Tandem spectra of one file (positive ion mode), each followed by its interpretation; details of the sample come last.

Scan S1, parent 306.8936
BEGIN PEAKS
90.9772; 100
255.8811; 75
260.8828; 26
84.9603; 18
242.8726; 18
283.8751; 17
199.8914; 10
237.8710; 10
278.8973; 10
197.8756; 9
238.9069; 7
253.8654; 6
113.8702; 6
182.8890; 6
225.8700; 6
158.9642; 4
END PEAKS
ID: Likely inorganic or metal-containing ion. (p = 0.80). Observed at 14.1 min.

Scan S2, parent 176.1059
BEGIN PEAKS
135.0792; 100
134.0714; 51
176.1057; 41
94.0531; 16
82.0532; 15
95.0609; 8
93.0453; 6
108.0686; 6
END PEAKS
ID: Low-mass fragments fit 134.0714 C7H8N3+. Observed at 14.0 min.

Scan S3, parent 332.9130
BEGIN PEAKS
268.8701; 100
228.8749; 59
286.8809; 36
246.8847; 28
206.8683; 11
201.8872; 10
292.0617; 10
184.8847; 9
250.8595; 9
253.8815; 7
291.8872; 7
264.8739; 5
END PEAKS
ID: Likely inorganic or metal-containing ion. (p = 0.80). Observed at 14.1 min.

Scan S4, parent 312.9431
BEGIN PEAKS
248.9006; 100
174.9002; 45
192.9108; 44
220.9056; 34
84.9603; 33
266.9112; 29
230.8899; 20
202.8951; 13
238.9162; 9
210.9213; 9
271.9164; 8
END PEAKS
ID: Likely inorganic or metal-containing ion. (p = 0.80). Observed at 14.1 min.

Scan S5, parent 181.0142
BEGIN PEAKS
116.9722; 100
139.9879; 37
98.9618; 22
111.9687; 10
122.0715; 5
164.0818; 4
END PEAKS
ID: Likely inorganic or metal-containing ion. (p = 0.80). Observed at 14.1 min.

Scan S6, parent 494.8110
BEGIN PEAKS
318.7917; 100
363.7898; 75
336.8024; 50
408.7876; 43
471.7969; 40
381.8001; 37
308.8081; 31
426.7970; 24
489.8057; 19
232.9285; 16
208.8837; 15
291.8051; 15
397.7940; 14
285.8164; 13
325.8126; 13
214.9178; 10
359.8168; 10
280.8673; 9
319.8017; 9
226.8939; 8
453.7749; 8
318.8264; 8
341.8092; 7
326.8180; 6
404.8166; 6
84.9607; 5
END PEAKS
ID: Likely inorganic or metal-containing ion. (p = 0.80). Observed at 14.1 min.

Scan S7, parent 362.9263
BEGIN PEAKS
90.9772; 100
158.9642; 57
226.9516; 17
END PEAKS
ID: Likely salt cluster ion: C5H5O10Na6+. (p = 0.94). Observed at 14.0 min.

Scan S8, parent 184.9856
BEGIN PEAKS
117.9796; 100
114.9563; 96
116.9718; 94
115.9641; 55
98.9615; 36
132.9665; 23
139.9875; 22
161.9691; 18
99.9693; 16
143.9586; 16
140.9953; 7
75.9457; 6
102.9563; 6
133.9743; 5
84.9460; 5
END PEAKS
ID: Likely inorganic or metal-containing ion. (p = 0.80). Observed at 14.1 min.

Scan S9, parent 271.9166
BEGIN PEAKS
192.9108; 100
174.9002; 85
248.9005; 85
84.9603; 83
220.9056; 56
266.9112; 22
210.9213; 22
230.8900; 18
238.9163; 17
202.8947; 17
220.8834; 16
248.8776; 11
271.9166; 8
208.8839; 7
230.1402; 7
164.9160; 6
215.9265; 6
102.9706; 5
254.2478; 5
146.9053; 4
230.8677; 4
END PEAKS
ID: Likely inorganic or metal-containing ion. (p = 0.80). Observed at 14.1 min.

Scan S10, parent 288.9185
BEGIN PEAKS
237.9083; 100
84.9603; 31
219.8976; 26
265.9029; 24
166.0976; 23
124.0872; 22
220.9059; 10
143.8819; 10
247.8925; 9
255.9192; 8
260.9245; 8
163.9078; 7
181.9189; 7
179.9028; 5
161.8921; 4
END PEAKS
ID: Likely inorganic or metal-containing ion. (p = 0.80). Observed at 14.1 min.

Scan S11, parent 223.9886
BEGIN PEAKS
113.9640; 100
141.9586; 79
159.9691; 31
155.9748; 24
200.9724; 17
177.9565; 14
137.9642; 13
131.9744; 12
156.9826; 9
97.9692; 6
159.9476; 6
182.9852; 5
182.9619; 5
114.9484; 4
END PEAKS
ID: Likely inorganic or metal-containing ion. (p = 0.80). Observed at 14.1 min.

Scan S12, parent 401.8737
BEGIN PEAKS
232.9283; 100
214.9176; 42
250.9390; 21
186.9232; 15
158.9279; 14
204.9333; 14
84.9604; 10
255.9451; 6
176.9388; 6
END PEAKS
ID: Likely inorganic or metal-containing ion. (p = 0.80). Observed at 14.1 min.

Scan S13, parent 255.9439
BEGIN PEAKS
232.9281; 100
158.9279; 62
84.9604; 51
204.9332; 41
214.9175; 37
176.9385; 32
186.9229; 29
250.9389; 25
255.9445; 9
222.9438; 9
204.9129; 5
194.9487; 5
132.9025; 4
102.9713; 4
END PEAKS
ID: Likely inorganic or metal-containing ion. (p = 0.80). Observed at 14.1 min.

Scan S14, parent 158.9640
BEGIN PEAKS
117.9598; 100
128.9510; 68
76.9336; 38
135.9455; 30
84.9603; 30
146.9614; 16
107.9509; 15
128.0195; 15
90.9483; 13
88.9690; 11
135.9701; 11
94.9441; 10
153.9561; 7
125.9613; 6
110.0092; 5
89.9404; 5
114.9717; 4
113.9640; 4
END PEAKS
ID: Likely inorganic or metal-containing ion. (p = 0.80). Observed at 14.1 min.

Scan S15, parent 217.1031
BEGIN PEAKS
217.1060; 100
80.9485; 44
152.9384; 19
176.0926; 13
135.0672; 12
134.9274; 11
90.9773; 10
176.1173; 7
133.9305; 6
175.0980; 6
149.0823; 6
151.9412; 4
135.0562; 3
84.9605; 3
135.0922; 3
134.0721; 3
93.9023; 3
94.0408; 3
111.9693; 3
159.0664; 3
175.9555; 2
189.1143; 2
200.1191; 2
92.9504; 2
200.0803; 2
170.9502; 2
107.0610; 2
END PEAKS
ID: Low-mass fragments fit 149.0823 C7H9N4+. Observed at 14.1 min.

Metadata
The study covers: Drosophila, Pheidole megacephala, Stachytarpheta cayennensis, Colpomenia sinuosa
MS platform: Q Exactive
Sample: extract: methanol-water (4:1); latitude and longitude as deposited: 21.62 N, 158.02 W; method: C18 reverse phase, positive mode, Q Exactive; material: insect
Study: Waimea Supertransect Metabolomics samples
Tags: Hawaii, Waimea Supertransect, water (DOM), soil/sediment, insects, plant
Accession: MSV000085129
